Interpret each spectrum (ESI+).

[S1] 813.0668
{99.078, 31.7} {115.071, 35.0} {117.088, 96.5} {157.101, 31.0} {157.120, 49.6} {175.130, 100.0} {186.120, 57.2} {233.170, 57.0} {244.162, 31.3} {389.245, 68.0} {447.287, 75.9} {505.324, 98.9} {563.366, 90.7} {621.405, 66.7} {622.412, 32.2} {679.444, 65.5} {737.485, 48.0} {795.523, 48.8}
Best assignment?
No confident match or formula. It comes off at 10.2 min.

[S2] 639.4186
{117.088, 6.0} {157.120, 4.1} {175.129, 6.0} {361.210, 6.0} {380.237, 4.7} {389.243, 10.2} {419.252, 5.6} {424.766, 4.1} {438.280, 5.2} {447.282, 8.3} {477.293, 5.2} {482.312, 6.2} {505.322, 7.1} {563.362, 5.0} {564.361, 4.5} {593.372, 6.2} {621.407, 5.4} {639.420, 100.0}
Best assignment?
Precursor loses H2O to 621.407, C2H6O to 593.372. It comes off at 10.7 min.

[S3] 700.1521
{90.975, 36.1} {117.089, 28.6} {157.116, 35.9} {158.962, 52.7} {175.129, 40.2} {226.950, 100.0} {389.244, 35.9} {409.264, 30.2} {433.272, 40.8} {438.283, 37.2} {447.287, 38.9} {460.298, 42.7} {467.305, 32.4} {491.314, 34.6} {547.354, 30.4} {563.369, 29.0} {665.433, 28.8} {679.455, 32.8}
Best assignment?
No annotation. It comes off at 12.0 min.

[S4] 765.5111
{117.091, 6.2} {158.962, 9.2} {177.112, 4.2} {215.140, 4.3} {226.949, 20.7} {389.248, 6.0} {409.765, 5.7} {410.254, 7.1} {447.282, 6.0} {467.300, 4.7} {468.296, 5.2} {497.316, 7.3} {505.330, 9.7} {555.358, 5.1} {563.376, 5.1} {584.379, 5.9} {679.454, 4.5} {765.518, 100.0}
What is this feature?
Unknown. It comes off at 12.1 min.

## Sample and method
Sample origin: Rattus norvegicus
Acquired on: impact
Sample: material: cecal content; method: C18 reversed-phase UHPLC, positive mode, Bruker maXis Impact
